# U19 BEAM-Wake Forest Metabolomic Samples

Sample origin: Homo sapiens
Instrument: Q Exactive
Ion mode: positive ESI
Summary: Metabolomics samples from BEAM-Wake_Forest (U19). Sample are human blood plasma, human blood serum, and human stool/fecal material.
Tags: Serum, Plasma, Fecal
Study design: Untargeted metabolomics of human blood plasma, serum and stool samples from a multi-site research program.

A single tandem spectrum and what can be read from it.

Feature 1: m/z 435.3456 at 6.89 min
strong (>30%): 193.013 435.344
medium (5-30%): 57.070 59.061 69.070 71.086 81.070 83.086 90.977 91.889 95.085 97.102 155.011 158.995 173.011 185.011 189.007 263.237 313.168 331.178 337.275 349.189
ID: Small ions: 97.102 C7H13+, 95.085 C7H11+, 83.086 C6H11+, 81.070 C6H9+, 71.086 C5H11+, 69.070 C5H9+, 59.061 C2H7N2+, 57.070 C4H9+. No confident formula. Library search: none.
